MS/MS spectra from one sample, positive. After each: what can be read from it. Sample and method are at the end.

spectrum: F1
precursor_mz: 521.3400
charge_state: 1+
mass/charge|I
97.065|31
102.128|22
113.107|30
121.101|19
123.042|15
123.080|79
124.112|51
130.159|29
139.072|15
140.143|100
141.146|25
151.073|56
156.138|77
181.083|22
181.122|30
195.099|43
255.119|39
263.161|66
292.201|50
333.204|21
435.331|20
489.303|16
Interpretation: By mass alone: 140.143 C9H18N+, 130.159 C8H20N+, 124.112 C8H14N+, 121.101 C9H13+, 113.107 C6H13N2+, 102.128 C6H16N+, 97.065 C6H9O+. Retention time: 391 s.

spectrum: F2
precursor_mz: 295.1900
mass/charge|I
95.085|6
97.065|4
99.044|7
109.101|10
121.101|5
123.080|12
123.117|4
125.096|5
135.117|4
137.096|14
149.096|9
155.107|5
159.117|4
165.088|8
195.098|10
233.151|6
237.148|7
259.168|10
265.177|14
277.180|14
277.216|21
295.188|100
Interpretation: Neutral losses: H2O to 277.180, 2 H2O to 259.168. By mass alone: 159.117 C12H15+, 135.117 C10H15+, 123.117 C9H15+, 121.101 C9H13+, 109.101 C8H13+, 95.085 C7H11+. Retention time: 393 s.

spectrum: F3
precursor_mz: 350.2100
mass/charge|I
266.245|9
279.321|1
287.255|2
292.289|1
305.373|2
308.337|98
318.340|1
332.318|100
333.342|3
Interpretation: Tentative composition C23H28NO2+. This scan alone may not settle the call. Much of the strong signal is not assigned to this ion. Retention time: 394 s.

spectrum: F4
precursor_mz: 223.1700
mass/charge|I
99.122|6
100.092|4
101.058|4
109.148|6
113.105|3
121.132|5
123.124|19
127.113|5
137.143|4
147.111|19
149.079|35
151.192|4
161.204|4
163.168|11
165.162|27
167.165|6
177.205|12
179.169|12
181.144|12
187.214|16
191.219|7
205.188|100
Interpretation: Ion formula C14H23O2+; adduct and structure open. This scan alone may not settle the call. Much of the strong signal is not assigned to this ion. Retention time: 398 s.

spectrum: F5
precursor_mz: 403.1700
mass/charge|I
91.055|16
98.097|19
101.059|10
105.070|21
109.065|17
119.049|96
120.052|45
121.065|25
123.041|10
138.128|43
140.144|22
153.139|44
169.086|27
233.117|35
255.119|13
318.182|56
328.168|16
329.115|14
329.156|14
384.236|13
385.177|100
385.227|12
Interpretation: By mass alone: 153.139 C9H17N2+, 140.144 C9H18N+, 138.128 C9H16N+, 105.070 C8H9+, 98.097 C6H12N+, 91.055 C7H7+. Commonly read as 91.055 (benzyl or tropylium), though other structures fit. Retention time: 398 s.

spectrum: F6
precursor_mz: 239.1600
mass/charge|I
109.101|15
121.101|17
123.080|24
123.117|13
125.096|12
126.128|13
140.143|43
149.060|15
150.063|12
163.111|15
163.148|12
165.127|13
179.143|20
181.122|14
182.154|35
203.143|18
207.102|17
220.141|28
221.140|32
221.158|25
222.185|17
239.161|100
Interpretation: Not annotated. Retention time: 399 s.

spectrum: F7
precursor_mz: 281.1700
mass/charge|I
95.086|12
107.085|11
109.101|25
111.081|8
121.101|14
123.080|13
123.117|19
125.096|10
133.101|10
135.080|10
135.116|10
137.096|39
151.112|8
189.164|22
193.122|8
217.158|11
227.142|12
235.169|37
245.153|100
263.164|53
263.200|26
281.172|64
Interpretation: Tentative composition C14H26NaO4+. The call may need more than this one scan. Retention time: 401 s.

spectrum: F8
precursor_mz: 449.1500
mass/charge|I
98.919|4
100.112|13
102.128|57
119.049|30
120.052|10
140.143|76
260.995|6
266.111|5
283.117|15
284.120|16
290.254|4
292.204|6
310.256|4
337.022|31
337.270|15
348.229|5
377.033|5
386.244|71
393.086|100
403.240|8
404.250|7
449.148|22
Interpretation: By mass alone: 140.143 C9H18N+, 102.128 C6H16N+, 100.112 C6H14N+. Retention time: 405 s.

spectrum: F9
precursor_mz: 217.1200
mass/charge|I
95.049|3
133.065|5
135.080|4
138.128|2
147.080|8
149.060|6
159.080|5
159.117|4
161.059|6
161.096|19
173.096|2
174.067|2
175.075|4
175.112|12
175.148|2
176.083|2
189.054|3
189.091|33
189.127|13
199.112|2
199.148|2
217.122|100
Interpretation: C14H17O2+; most likely C14H16O2 as [M+H]+. No structure assigned. Estimated probability 0.76. Retention time: 405 s.
Peak assignments: 95.049 = C6H7O+; 133.065 = C9H9O+; 135.080 = C9H11O+; 147.080 = C10H11O+; 149.060 = C9H9O2+; 159.080 = C11H11O+; 159.117 = C12H15+; 161.059 = C10H9O2+; 161.096 = C11H13O+; 173.096 = C12H13O+; 175.075 = C11H11O2+; 175.112 = C12H15O+; 189.091 = C12H13O2+; 189.127 = C13H17O+; 199.112 = C14H15O+; 217.122 = C14H17O2+ precursor

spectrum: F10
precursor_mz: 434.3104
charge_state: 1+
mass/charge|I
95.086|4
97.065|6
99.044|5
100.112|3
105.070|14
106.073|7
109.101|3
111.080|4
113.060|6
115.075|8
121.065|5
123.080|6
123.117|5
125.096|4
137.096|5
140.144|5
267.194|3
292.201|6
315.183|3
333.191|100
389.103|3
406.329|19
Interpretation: By mass alone: 113.060 C6H9O2+, 105.070 C8H9+. Ranked ion formulas (unconfirmed): C22H44NO7+ 0.30. Retention time: 407 s.

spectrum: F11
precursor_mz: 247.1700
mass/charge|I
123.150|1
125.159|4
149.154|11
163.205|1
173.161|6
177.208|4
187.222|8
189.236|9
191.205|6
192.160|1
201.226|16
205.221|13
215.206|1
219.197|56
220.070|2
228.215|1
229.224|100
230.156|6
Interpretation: Tentative composition C16H23O2+. This scan alone may not settle the call. Much of the strong signal is not assigned to this ion. Retention time: 409 s.

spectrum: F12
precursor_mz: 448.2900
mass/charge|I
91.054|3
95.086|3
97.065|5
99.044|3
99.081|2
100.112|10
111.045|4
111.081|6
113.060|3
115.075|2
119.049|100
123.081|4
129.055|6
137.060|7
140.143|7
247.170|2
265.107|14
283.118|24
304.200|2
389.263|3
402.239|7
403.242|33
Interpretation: By mass alone: 140.143 C9H18N+, 100.112 C6H14N+. Retention time: 409 s.

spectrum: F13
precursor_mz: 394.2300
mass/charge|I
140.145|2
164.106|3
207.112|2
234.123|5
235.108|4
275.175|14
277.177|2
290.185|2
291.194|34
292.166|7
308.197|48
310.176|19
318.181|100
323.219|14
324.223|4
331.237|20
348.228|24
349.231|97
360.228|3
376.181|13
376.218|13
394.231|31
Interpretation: Ranked ion formulas (unconfirmed): C18H33N3NaO5+ 0.11. Retention time: 412 s.

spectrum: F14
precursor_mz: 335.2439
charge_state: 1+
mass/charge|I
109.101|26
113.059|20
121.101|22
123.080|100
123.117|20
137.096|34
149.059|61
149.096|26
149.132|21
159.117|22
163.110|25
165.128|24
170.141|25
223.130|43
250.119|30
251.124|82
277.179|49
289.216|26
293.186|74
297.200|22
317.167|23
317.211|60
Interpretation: By mass alone: 159.117 C12H15+, 149.132 C11H17+, 123.117 C9H15+, 121.101 C9H13+, 109.101 C8H13+. Retention time: 412 s.

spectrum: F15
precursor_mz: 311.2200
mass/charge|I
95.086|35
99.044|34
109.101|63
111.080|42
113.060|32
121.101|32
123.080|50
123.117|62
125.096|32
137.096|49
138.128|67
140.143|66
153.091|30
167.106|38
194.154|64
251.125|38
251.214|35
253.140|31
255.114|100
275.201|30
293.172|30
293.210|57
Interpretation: Ion formula C18H31O4+; adduct and structure open. This scan alone may not settle the call. Estimated probability 0.94. Retention time: 412 s.
Peak assignments: 95.086 = C7H11+; 99.044 = C5H7O2+; 109.101 = C8H13+; 111.080 = C7H11O+; 113.060 = C6H9O2+; 121.101 = C9H13+; 123.080 = C8H11O+; 123.117 = C9H15+; 125.096 = C8H13O+; 137.096 = C9H13O+; 153.091 = C9H13O2+; 167.106 = C10H15O2+; 275.201 = C18H27O2+; 293.210 = C18H29O3+

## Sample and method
Species: Homo sapiens
Mass spectrometer: LTQ Orbitrap Velos
Study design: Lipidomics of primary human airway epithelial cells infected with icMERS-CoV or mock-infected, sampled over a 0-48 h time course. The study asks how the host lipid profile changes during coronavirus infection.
Time: 36 h
Method: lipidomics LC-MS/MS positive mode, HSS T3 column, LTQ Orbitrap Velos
Material: primary human airway epithelial cells
Treatment: icMERS-CoV infection
Dataset: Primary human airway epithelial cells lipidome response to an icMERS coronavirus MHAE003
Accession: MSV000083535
